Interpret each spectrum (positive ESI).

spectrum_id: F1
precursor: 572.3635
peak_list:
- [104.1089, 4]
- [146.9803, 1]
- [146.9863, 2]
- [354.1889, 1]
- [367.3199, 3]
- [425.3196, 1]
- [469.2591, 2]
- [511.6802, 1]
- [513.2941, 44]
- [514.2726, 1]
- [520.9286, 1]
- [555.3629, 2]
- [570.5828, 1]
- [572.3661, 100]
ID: Precursor loses C3H9N to 513.2941. C28H56NNaO7P+; most likely C28H56NO7P as [M+Na]+. No structure assigned. Likely class: Glycerophospholipids. Estimated probability 0.94. tR 154 s.

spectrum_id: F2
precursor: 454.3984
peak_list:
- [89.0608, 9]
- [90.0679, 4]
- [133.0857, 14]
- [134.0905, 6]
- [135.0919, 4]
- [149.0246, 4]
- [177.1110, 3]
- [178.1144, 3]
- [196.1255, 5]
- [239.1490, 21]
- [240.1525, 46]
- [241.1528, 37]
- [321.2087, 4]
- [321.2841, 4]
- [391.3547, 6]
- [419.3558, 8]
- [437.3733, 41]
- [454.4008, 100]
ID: Precursor loses NH3 to 437.3733. By mass alone: 135.0919 C8H11N2+, 89.0608 C4H9O2+. Commonly read as 89.0608 (polyethylene glycol unit), though other structures fit. tR 156 s.

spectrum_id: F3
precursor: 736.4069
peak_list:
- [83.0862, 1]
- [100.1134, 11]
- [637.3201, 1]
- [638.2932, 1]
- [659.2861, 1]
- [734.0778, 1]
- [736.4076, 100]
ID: By mass alone: 100.1134 C6H14N+, 83.0862 C6H11+. tR 160 s.

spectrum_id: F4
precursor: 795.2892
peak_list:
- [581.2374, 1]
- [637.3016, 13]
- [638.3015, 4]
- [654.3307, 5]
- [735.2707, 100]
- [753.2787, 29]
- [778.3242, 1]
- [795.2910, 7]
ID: Precursor loses C2H2O to 753.2787, C2H4O2 to 735.2707. tR 162 s.

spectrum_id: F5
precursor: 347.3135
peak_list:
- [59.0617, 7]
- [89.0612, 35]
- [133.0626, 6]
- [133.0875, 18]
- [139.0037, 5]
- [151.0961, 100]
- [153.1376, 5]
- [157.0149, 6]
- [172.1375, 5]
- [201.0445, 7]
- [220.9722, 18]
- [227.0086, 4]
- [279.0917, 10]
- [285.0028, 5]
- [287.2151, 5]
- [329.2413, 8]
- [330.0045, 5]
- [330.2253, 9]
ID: C20H43O4+; most likely C20H42O4 as [M+H]+. No structure assigned. Likely class: Organooxygen compounds. Estimated probability 0.79. tR 164 s.
Chance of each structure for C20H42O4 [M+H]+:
2-[2-(2-tetradecoxyethoxy)ethoxy]ethanol, CCCCCCCCCCCCCCOCCOCCOCCO, p=0.44
2-[2-(2-tetradecan-2-yloxyethoxy)ethoxy]ethanol, CCCCCCCCCCCCC(C)OCCOCCOCCO, p=0.03
not listed, p=0.53

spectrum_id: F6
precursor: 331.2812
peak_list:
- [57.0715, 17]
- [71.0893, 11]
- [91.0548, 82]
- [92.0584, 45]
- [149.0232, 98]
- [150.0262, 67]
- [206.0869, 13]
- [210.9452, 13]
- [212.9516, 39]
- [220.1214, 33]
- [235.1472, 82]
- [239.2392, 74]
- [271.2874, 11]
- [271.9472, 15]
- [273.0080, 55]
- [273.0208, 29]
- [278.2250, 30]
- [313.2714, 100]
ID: Precursor loses H2O to 313.2714. Tentative composition C19H39O4+. A better scan would help confirm this. tR 166 s.

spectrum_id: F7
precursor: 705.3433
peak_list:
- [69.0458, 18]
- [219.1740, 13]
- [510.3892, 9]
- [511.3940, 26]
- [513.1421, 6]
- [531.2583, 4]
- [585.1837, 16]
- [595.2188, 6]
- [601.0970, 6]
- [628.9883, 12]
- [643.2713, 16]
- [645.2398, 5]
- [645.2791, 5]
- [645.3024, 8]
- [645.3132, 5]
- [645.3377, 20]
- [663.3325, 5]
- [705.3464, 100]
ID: Precursor loses C2H2O to 663.3325. By mass alone: 69.0458 C3H5N2+. tR 168 s.

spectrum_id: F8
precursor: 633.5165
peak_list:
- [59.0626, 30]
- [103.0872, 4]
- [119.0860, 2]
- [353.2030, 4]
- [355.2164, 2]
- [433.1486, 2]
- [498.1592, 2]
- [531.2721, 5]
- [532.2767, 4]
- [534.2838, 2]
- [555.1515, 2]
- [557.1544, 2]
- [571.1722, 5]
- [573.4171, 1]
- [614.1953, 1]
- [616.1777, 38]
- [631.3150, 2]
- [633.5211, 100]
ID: By mass alone: 119.0860 C9H11+, 103.0872 C4H11N2O+. tR 171 s.

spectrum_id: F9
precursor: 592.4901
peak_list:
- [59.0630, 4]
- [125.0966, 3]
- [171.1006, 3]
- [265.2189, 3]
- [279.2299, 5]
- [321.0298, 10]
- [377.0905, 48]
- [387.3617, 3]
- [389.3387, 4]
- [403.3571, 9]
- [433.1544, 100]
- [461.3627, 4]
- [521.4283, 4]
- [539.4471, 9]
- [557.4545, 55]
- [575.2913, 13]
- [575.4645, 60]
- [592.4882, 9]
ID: Precursor loses NH3 to 575.4645, H2O + NH3 to 557.4545. tR 173 s.

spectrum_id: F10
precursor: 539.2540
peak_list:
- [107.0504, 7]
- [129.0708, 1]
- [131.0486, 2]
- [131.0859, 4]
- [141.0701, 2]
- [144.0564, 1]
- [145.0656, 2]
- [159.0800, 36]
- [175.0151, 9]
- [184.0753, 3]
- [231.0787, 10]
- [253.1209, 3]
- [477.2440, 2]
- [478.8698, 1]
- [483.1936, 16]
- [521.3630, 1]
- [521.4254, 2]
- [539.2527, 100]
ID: Precursor loses C4H8 to 483.1936. By mass alone: 141.0701 C11H9+, 131.0859 C10H11+, 107.0504 C7H7O+. tR 176 s.

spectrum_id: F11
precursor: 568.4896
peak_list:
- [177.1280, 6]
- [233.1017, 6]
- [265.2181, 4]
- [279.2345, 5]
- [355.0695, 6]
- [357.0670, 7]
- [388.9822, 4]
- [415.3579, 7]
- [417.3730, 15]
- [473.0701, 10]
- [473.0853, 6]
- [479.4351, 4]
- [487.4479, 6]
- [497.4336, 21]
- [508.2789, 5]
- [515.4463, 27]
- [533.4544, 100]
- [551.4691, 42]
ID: Precursor loses H2O + NH3 to 533.4544. Tentative composition C34H66NO5+. Estimated probability 0.58. tR 176 s.

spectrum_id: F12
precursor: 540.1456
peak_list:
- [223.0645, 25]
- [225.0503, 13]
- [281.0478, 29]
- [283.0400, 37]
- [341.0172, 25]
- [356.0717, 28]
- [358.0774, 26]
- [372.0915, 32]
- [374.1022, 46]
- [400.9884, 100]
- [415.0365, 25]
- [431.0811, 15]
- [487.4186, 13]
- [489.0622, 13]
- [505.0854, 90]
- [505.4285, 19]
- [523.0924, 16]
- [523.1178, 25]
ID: Tentative formulas, best first: C22H26N3O13+ 0.23. tR 184 s.

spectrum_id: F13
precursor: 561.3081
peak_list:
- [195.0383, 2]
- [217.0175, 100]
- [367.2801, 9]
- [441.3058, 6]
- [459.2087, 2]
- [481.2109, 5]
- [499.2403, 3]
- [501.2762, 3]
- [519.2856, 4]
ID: No confident match or formula. tR 199 s.

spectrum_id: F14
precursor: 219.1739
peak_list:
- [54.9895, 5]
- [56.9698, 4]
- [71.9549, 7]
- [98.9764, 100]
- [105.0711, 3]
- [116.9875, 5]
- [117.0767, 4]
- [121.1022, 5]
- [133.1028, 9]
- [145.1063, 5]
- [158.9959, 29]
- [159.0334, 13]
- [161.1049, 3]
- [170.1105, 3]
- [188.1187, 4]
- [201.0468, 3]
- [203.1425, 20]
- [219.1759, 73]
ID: Tentative composition C15H23O+. This spectrum alone may not be enough to confirm it. Some main peaks are unassigned, so the spectrum may be mixed. tR 200 s.

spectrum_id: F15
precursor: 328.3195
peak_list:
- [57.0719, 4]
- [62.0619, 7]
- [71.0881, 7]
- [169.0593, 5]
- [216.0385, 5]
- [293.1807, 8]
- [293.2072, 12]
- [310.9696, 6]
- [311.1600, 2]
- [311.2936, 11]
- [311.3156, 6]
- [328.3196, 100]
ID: Precursor loses NH3 to 311.2936. Composition C20H42NO2+; not identified further. tR 200 s.

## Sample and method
Run details: method: positive ion mode; run type: pooled QC
Title: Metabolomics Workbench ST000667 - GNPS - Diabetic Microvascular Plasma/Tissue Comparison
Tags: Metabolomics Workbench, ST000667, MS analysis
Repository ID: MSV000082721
